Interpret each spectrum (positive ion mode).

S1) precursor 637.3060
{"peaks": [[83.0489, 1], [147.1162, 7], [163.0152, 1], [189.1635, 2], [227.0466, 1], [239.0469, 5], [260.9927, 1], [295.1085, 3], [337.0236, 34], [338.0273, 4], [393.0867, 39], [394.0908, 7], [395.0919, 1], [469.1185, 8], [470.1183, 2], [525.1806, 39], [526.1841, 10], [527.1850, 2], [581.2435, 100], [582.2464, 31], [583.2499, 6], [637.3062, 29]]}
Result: Main product ions: 337.0236 C11H15O8P2+, 147.1162 C11H15+. Tentative composition C33H51O8P2+. RT 6.1 min.

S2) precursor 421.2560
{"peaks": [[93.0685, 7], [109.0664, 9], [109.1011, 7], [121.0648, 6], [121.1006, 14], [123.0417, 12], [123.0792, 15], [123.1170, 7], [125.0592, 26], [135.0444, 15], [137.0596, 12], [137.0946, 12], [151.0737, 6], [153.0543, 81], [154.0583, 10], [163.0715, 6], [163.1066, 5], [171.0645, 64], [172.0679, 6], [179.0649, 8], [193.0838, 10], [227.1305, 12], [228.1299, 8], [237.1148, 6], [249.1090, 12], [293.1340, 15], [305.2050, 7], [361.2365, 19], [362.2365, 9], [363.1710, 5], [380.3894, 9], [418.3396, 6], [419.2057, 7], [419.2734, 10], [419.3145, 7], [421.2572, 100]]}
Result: By mass alone: 171.0645 C8H11O4+, 153.0543 C8H9O3+, 137.0596 C8H9O2+, 125.0592 C7H9O2+, 121.1006 C9H13+. RT 6.1 min.

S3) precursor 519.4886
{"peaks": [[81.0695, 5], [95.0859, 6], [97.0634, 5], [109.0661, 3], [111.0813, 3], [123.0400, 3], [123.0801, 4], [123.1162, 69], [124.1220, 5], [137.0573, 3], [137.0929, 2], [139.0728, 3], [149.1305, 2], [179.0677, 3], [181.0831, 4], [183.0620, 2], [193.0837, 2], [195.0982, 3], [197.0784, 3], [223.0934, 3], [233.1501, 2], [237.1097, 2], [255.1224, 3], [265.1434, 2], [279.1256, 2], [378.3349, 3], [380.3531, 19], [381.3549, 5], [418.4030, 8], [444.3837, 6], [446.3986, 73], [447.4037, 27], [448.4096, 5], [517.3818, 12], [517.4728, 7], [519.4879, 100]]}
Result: Ion C33H63N2O2+, likely [M+H]+ of C33H62N2O2; structure open. This scan alone may not settle the call. RT 6.1 min.
Structure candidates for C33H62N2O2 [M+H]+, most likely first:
0.13 CCCCCCCCCCCCCCCCCCCCC1CC(=O)N(C2CC(C)(C)NC(C)(C)C2)C1=O (in silico)
0.87 none of these

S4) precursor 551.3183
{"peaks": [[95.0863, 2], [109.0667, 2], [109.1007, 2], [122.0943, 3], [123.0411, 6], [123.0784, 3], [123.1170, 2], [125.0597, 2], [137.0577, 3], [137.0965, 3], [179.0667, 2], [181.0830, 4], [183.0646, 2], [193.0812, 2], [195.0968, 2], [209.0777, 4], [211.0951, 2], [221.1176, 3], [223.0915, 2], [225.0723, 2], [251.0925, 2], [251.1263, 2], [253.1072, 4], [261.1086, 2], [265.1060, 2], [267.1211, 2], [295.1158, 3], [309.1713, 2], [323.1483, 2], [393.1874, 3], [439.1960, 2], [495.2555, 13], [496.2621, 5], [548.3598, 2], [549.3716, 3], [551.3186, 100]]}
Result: By mass alone: 125.0597 C7H9O2+, 123.1170 C9H15+, 109.1007 C8H13+. RT 6.2 min.

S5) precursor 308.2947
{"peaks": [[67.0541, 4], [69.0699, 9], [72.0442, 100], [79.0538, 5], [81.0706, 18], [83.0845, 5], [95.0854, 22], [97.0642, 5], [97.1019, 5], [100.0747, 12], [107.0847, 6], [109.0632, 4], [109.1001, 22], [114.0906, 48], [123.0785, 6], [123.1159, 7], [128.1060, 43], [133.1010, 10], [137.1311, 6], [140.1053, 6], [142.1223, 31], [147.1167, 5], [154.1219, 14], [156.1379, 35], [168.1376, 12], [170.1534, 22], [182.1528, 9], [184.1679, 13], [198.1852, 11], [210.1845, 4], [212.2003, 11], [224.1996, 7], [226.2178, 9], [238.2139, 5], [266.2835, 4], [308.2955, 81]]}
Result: Assigned ions: 114.0906 C6H12NO+, 72.0442 C3H6NO+. Tentatively the lipid FA 18:2 amide of dimethylamine (C20H37NO, [M+H]+). RT 6.2 min.

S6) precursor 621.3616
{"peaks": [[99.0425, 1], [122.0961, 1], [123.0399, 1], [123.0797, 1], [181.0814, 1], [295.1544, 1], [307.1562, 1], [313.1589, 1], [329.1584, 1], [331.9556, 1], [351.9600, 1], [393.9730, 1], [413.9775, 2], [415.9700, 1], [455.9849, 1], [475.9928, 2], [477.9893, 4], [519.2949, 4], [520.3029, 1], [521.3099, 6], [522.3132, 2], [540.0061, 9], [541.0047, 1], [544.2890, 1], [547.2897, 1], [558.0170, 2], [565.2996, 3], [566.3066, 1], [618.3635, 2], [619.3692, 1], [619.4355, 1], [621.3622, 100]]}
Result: By mass alone: 122.0961 C8H12N+. RT 6.3 min.

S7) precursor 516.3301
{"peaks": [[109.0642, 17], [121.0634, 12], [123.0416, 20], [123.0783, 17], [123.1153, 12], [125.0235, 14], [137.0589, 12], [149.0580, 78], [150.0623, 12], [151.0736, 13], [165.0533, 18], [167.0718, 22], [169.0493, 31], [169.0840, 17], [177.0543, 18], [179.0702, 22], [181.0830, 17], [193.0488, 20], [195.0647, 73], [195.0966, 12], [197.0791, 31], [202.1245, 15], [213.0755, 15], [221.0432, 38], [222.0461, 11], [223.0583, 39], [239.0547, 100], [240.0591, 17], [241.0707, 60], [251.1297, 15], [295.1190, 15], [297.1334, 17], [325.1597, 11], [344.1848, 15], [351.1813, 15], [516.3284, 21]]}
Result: Ion C28H47NNaO6+, likely [M+Na]+ of C28H47NO6; structure open. This scan alone may not settle the call. RT 6.3 min.

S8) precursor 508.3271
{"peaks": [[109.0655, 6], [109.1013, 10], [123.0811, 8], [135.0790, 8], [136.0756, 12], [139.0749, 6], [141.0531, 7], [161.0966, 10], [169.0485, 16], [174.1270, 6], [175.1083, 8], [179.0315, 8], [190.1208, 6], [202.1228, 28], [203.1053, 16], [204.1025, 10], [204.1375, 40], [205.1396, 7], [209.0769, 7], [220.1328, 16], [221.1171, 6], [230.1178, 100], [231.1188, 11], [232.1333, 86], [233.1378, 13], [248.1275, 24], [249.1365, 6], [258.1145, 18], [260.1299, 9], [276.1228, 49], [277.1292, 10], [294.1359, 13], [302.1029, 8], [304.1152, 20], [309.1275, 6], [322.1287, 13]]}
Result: Fragments: 276.1228 C15H18NO4+, 248.1275 C14H18NO3+, 232.1333 C14H18NO2+, 230.1178 C14H16NO2+, 204.1375 C13H18NO+, 202.1228 C13H16NO+. Tentative composition C28H46NO7+. RT 6.3 min.

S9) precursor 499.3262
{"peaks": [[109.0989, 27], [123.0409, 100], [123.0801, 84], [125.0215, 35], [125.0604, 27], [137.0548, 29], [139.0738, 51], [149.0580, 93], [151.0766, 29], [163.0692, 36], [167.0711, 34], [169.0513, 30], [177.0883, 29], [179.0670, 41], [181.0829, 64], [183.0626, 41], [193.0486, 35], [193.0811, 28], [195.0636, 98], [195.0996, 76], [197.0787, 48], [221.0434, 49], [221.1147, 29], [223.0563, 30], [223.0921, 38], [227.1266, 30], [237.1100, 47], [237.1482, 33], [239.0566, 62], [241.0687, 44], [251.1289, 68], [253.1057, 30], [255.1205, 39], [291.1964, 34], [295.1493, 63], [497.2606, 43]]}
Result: Tentative composition C27H47O8+. Another ion of the same compound would help confirm this. RT 6.3 min.

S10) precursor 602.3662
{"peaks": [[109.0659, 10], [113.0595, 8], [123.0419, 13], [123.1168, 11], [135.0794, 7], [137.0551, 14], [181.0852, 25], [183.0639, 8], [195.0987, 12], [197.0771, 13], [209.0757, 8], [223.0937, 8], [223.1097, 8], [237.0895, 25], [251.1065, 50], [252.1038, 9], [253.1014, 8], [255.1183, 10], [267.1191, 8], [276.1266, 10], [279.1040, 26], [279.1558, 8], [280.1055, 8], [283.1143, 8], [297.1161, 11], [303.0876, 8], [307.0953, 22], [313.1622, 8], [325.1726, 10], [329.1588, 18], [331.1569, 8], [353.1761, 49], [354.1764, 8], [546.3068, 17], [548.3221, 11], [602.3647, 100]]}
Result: By mass alone: 123.1168 C9H15+, 113.0595 C6H9O2+. RT 6.4 min.

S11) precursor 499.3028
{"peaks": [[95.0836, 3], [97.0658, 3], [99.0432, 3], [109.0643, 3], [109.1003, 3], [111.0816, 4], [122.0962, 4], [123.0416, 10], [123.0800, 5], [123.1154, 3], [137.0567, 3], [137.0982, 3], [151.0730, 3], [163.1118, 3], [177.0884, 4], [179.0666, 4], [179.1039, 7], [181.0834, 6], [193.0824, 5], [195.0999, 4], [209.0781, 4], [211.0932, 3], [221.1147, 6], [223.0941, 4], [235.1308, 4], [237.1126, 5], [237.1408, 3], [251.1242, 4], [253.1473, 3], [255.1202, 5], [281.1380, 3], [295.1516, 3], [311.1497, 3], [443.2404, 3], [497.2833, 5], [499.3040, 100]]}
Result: Fragment formulas: 181.0834 C8H14NaO3+, 179.1039 C9H16NaO2+. Tentative composition C28H44NaO6+. RT 6.4 min.

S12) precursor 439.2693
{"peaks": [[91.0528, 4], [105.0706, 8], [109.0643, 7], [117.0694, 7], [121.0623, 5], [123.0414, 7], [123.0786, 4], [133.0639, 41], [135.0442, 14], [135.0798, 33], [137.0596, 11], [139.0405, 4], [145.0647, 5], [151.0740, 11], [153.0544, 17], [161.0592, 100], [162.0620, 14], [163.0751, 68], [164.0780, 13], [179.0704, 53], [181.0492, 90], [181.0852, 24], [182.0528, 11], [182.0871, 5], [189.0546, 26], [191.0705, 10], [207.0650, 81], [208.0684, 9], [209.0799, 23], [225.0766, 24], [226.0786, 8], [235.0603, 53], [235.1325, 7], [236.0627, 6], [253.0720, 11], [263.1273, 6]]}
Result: Ion C24H39O7+, likely [M+H]+ of C24H38O7; structure open. This scan alone may not settle the call. RT 6.4 min.

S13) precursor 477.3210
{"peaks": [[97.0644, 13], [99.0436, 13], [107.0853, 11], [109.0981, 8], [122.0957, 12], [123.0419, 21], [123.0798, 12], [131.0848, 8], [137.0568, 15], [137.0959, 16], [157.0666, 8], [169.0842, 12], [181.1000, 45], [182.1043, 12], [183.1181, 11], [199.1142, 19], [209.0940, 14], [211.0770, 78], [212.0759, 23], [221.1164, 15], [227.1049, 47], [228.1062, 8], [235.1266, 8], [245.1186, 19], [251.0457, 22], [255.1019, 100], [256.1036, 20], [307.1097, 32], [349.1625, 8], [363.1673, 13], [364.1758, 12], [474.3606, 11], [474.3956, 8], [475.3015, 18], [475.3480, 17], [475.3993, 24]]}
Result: Peaks explained: 227.1049 C15H15O2+, 181.1000 C14H13+. Tentative composition C28H45O6+. RT 6.4 min.

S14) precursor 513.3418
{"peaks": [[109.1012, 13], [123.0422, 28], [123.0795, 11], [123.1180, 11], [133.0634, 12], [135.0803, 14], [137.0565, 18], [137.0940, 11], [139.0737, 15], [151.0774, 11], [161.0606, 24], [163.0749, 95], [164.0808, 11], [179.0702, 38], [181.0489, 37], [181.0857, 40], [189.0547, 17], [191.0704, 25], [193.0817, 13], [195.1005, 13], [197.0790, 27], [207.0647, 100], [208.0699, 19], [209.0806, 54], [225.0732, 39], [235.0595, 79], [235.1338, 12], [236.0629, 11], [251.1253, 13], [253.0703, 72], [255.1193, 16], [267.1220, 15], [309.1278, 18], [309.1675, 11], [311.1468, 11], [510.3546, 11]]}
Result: Main product ions: 207.0647 C11H11O4+, 163.0749 C10H11O2+. Tentative composition C28H49O8+. RT 6.4 min.

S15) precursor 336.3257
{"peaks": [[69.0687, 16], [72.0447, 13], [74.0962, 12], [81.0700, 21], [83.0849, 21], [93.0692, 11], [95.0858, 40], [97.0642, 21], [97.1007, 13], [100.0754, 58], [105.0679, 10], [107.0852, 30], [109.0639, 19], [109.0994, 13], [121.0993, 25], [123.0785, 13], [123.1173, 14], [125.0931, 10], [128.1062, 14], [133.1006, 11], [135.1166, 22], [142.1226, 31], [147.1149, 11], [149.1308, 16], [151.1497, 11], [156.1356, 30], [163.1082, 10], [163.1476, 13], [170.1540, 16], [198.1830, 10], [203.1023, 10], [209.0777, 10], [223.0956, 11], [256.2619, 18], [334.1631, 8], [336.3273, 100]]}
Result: Candidate ion formulas, none certain: C22H42NO+ 0.72. If right, neutral C22H41NO, [M+H]+. Assuming C22H42NO+: fragment formulas: 142.1226 C8H16NO+, 107.0852 C8H11+, 100.0754 C5H10NO+, 95.0858 C7H11+. RT 6.5 min.

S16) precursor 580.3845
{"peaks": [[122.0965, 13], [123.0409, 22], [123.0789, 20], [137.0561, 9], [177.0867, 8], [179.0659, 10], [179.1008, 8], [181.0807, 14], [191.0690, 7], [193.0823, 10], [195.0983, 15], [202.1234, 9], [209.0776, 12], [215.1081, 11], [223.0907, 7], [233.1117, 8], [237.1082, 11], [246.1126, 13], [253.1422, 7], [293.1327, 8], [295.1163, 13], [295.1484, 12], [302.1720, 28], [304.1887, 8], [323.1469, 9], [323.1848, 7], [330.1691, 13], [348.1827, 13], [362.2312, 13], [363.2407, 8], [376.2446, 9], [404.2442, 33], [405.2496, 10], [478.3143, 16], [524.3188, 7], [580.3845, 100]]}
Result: Mass differences fit C4H8 to 524.3188. By mass alone: 122.0965 C8H12N+. RT 6.5 min.

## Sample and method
Organism or sample type: Pseudogymnoascus pannorum
Instrument: impact HD
Preparation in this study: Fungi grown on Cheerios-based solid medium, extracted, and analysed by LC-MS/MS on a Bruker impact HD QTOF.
Medium: Cheerios-based medium
Material: fungal culture extract
Study: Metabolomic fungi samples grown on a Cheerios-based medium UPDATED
Keywords: Metabolomic, fungi, Microbes, Cheerios
